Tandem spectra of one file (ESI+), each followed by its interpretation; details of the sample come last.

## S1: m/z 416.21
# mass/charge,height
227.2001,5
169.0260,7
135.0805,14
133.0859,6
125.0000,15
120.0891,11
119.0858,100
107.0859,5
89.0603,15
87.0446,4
Small ions: 119.0858 C9H11+, 107.0859 C8H11+, 89.0603 C4H9O2+. Elutes at 22.7 min.

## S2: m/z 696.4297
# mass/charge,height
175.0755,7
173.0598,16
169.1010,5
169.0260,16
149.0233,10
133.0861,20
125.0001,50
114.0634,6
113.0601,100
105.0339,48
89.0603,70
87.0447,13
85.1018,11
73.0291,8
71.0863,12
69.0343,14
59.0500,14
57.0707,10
Small ions: 113.0601 C6H9O2+, 89.0603 C4H9O2+, 87.0447 C4H7O2+, 85.1018 C6H13+, 73.0291 C3H5O2+, 71.0863 C5H11+, 69.0343 C4H5O+, 59.0500 C3H7O+, 57.0707 C4H9+. Elutes at 22.7 min.

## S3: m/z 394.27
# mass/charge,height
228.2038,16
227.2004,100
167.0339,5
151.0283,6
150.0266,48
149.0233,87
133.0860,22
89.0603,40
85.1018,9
Small ions: 89.0603 C4H9O2+, 85.1018 C6H13+. Elutes at 22.7 min.

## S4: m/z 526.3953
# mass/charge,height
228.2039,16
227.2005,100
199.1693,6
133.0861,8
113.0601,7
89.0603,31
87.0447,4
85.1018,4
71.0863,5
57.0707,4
Small ions: 113.0601 C6H9O2+, 89.0603 C4H9O2+, 71.0863 C5H11+. Elutes at 22.7 min.

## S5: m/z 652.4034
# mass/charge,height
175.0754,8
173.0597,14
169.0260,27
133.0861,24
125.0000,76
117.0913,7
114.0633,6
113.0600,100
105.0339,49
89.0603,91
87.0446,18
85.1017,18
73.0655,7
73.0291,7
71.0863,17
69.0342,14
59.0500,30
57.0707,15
Small ions: 117.0913 C6H13O2+, 113.0600 C6H9O2+, 89.0603 C4H9O2+, 87.0446 C4H7O2+, 85.1017 C6H13+, 73.0655 C4H9O+, 73.0291 C3H5O2+, 71.0863 C5H11+, 69.0342 C4H5O+, 59.0500 C3H7O+, 57.0707 C4H9+. Elutes at 22.7 min.

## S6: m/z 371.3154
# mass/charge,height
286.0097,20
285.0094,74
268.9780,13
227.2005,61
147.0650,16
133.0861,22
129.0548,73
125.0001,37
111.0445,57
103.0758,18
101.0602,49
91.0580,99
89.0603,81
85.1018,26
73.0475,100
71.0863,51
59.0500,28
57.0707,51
Small ions: 111.0445 C6H7O2+, 103.0758 C5H11O2+, 101.0602 C5H9O2+, 89.0603 C4H9O2+, 85.1018 C6H13+, 71.0863 C5H11+, 59.0500 C3H7O+, 57.0707 C4H9+. Elutes at 22.7 min.

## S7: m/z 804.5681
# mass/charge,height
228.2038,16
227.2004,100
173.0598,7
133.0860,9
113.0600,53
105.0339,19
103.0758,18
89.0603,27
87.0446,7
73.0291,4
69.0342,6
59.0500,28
Small ions: 113.0600 C6H9O2+, 103.0758 C5H11O2+, 89.0603 C4H9O2+, 87.0446 C4H7O2+, 69.0342 C4H5O+, 59.0500 C3H7O+. Elutes at 22.7 min.

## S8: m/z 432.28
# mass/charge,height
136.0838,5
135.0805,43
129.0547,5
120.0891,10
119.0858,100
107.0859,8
Small ions: 119.0858 C9H11+, 107.0859 C8H11+. Elutes at 22.7 min.

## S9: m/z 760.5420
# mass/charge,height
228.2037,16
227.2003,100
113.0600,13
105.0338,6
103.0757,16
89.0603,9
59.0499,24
Small ions: 113.0600 C6H9O2+, 103.0757 C5H11O2+, 89.0603 C4H9O2+, 59.0499 C3H7O+. Elutes at 22.7 min.

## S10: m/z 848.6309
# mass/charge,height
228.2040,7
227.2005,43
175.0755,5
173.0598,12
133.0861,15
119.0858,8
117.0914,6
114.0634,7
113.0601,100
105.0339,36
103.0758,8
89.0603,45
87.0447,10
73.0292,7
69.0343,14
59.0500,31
Small ions: 119.0858 C9H11+, 117.0914 C6H13O2+, 113.0601 C6H9O2+, 103.0758 C5H11O2+, 89.0603 C4H9O2+, 87.0447 C4H7O2+, 73.0292 C3H5O2+, 69.0343 C4H5O+, 59.0500 C3H7O+. Elutes at 22.7 min.

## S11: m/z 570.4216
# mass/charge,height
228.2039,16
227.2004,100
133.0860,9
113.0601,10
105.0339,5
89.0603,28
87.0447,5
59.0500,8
Small ions: 113.0601 C6H9O2+, 89.0603 C4H9O2+, 59.0500 C3H7O+. Elutes at 22.7 min.

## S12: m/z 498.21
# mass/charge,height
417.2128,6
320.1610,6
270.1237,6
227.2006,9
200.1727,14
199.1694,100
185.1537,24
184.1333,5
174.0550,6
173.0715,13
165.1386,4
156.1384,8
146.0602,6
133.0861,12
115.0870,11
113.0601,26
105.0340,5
Small ions: 115.0870 C5H11N2O+, 113.0601 C6H9O2+. Elutes at 22.7 min.

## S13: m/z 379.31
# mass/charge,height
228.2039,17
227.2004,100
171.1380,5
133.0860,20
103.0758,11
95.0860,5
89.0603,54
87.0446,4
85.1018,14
Small ions: 103.0758 C5H11O2+, 95.0860 C7H11+, 89.0603 C4H9O2+, 85.1018 C6H13+. Elutes at 22.7 min.

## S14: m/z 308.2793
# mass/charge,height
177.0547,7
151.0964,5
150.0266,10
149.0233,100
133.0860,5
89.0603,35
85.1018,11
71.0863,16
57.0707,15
Small ions: 89.0603 C4H9O2+, 85.1018 C6H13+, 71.0863 C5H11+, 57.0707 C4H9+. Elutes at 22.7 min.

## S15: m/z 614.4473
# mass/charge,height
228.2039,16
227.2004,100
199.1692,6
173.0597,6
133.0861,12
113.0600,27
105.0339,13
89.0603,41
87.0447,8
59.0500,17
Small ions: 113.0600 C6H9O2+, 89.0603 C4H9O2+, 87.0447 C4H7O2+, 59.0500 C3H7O+. Elutes at 22.7 min.

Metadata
Organism: Theonella swinhoei
Acquired on: Q Exactive
Preparation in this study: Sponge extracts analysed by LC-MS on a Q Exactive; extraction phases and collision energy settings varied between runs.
Title: Theonella swinhoei (white chemotype)
